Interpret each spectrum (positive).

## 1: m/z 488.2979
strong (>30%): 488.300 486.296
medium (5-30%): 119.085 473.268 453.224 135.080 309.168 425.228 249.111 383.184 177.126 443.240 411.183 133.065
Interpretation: Mass differences fit C2H7N to 443.240. By mass alone: 119.085 C9H11+. No formula scored well. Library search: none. RT = 1.0 min

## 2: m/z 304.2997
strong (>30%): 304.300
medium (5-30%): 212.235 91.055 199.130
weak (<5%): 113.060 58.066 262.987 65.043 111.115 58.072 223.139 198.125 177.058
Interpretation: Best ion formula, uncertain: C21H38N+. This spectrum alone may not be enough to confirm it. RT = 1.1 min

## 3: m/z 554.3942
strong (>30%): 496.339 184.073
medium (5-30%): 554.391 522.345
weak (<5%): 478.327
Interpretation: Ranked ion formulas (unconfirmed): C33H52N3O4+ (score 0.08, explains 88%). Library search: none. RT = 1.5 min

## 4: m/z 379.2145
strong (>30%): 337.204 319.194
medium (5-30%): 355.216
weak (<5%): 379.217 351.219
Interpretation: Mass differences fit C2H2O to 337.204, C2H4O2 to 319.194. Ranked ion formulas (unconfirmed): C18H35O6S+ (score 0.11, explains 85%); C21H32ClN2O2+ (score 0.10, explains 85%). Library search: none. RT = 1.9 min

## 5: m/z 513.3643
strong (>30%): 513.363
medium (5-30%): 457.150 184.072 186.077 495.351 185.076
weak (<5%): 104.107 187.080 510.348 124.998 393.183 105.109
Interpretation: Mass differences fit H2O to 495.351. By mass alone: 104.107 C5H14NO+. No formula scored well. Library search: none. RT = 2.0 min

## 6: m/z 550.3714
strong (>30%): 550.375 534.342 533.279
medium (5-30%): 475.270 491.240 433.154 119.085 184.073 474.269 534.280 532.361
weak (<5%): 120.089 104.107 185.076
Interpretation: Mass differences fit H2O to 532.361. By mass alone: 119.085 C9H11+, 104.107 C5H14NO+. No formula scored well. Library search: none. RT = 2.0 min

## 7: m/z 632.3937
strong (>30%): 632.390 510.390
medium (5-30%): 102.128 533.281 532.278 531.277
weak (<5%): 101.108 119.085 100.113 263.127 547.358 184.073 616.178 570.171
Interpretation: By mass alone: 102.128 C6H16N+, 101.108 C5H13N2+. Ranked ion formulas (unconfirmed): C39H54NO6+ (score 0.27, explains 69%). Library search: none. RT = 2.8 min

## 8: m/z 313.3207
strong (>30%): 313.320 [C19H41N2O+ precursor] 130.159 [C8H20N+ loss of C11H21NO]
medium (5-30%): 149.022 91.054 [C7H7+]
weak (<5%): 156.137 74.096 [C4H12N+] 212.123 158.187 57.073 59.062
Interpretation: Tentatively 1-decyl-3-octylurea, CCCCCCCCCCNC(=O)NCCCCCCCC or a related isomer (C19H40N2O, [M+H]+). RT = 3.0 min.
Ranked candidates for C19H40N2O [M+H]+: 1-decyl-3-octylurea, CCCCCCCCCCNC(=O)NCCCCCCCC: 67%; not listed: 33%

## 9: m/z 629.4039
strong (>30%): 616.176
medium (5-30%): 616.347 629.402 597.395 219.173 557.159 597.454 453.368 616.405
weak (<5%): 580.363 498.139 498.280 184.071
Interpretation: Composition C35H58NaO8+; not identified further. This ion alone may not settle the call. Some main peaks are unassigned, so the spectrum may be mixed. RT = 3.2 min

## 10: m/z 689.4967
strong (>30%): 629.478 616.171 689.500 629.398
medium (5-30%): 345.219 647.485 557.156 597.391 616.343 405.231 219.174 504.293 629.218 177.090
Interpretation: Mass differences fit C2H2O to 647.485, C2H4O2 to 629.478. No formula scored well. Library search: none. RT = 3.2 min

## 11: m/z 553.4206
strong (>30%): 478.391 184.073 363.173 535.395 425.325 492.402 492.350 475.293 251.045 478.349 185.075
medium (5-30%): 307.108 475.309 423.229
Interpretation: Mass differences fit C2H5NO2 to 478.391. No formula scored well. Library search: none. RT = 3.5 min

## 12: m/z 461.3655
strong (>30%): 383.331 [C27H43O+ loss of C2H6O3] 443.351 [C29H47O3+ loss of H2O] 461.363 [C29H49O4+ precursor] 383.398
medium (5-30%): 195.065 [C10H11O4+] 149.059 [C9H9O2+] 338.339 177.052 360.327 419.353 [C27H47O3+ loss of C2H2O] 179.069 425.341 [C29H45O2+ loss of 2 H2O] 415.348 438.344
Interpretation: Ion C29H49O4+, likely [M+H]+ of C29H48O4; structure open. RT = 4.5 min.
Ranked candidates for C29H48O4 [M+H]+: Cc1c(O)c(C)c(C(=O)O)c2c1CCC(C)(CCCC(C)CCCC(C)CCCC(C)C)O2: 15%; Cc1c(C)c2c(c(C(=O)O)c1O)CCC(C)(CCCC(C)CCCC(C)CCCC(C)C)O2: 6%; not listed: 79%

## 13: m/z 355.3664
strong (>30%): 338.343 [C22H44NO+ loss of NH3]
medium (5-30%): 321.317 303.306
weak (<5%): 83.087 135.117 69.072 97.102 149.133 57.072 121.101 163.148 95.087
Interpretation: Best ion formula, uncertain: C22H47N2O+. RT = 4.6 min

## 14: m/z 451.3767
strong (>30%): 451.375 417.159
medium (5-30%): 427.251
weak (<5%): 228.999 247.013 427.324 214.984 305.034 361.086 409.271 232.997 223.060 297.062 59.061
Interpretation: Best ion formula, uncertain: C26H52NaO4+. This ion alone may not settle the call. RT = 4.7 min

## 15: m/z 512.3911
strong (>30%): 512.394 [C29H54NO6+ precursor] 435.347 [C27H47O4+ loss of C2H7NO2] 407.353 [C26H47O3+ loss of C3H7NO3] 458.417 417.333 [C27H45O3+ loss of C2H9NO3] 495.368 [C29H51O6+ loss of NH3] 478.383
medium (5-30%): 391.355 [C26H47O2+ loss of C3H7NO4] 449.366 327.199 379.354 421.364 375.325 [C25H43O2+ loss of C4H11NO4] 477.350
Interpretation: Ion C29H54NO6+, likely [M+NH4]+ of C29H50O6; structure open. This scan alone may not settle the call. RT = 4.9 min

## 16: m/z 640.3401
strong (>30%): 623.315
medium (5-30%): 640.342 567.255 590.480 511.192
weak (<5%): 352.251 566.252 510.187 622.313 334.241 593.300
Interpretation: Mass differences fit NH3 to 623.315. Ranked ion formulas (unconfirmed): C31H50N3O11+ (score 0.11, explains 80%). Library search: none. RT = 5.0 min

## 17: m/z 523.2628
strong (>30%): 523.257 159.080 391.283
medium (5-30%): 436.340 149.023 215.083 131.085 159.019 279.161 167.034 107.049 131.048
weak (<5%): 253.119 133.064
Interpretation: By mass alone: 131.085 C10H11+, 107.049 C7H7O+. No formula scored well. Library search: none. RT = 5.4 min

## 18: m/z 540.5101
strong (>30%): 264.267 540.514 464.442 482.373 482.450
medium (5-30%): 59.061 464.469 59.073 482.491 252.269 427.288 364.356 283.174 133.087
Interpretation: By mass alone: 59.061 C2H7N2+. No formula scored well. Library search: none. RT = 5.6 min

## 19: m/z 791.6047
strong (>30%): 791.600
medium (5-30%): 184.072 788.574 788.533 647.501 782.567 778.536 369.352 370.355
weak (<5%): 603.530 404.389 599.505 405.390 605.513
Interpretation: A weak lead: SM 41:6;O2, C46H83N2O6P, [M+H]+. RT = 6.1 min

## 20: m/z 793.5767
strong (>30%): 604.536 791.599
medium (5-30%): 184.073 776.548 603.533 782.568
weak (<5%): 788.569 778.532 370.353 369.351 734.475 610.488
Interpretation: Best ion formula, uncertain: C42H83NO10P+. What was isolated is the M+1 isotope of that ion. RT = 6.1 min

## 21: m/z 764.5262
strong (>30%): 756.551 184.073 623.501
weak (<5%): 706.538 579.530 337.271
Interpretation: Composition C43H75NO8P+; not identified further. RT = 6.1 min

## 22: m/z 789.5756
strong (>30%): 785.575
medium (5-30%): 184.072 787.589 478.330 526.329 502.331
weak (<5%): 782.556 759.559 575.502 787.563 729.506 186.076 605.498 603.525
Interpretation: Best ion formula, uncertain: C42H82N2O9P+. RT = 6.3 min

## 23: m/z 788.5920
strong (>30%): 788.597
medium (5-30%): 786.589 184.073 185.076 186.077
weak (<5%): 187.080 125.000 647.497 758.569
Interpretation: Best ion formula, uncertain: C47H83NO6P+. This ion alone may not settle the call. RT = 6.5 min

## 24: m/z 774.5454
strong (>30%): 766.569 625.517 184.073 [C5H15NO4P+] 385.273
medium (5-30%): 390.276 [C20H41NO4P+] 633.526 [C43H69O3+ loss of C2H8NO4P] 185.076 760.584
weak (<5%): 186.077 581.541
Interpretation: Best ion formula, uncertain: C45H77NO7P+. Class: Glycerophospholipids. RT = 6.7 min

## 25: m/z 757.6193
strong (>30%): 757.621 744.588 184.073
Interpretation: Composition C43H86N2O6P+; not identified further. RT = 6.8 min

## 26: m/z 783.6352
strong (>30%): 783.627 184.073 [C5H15NO4P+]
medium (5-30%): 768.587 724.495 600.501 760.581
weak (<5%): 185.075 578.520 781.124 627.534 146.980
Interpretation: Ion C45H88N2O6P+, likely [M+H]+ of C45H87N2O6P; structure open. This scan alone may not settle the call. RT = 6.8 min

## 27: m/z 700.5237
strong (>30%): 700.527 [C39H75NO7P+ precursor] 337.274 [C21H37O3+]
medium (5-30%): 364.260 [C18H39NO4P+] 559.508 [C37H67O3+ loss of C2H8NO4P]
weak (<5%): 460.279 [C23H43NO6P+] 279.267 [C19H35O+] 266.283 [C18H36N+] 682.514 [C39H73NO6P+ loss of H2O] 313.272 438.298
Interpretation: A weak lead: PE O-34:3, C39H74NO7P, [M+H]+. RT = 6.8 min

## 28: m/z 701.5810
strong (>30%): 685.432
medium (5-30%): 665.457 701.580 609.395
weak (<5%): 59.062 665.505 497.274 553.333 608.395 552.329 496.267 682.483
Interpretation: Best ion formula, uncertain: C43H77N2O5+. This ion alone may not settle the call. Some main peaks are unassigned, so the spectrum may be mixed. RT = 7.7 min

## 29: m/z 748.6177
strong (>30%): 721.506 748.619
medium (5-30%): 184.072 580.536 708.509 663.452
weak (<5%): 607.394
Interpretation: Best ion formula, uncertain: C42H87NO7P+. RT = 7.7 min

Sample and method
Organism or sample type: Mus musculus
Study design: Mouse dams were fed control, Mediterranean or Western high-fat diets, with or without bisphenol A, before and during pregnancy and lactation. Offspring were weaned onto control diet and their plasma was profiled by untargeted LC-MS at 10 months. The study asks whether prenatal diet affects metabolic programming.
Time: 10 months
Material: plasma
Treatment: maternal Mediterranean high-fat diet, no BPA
Title: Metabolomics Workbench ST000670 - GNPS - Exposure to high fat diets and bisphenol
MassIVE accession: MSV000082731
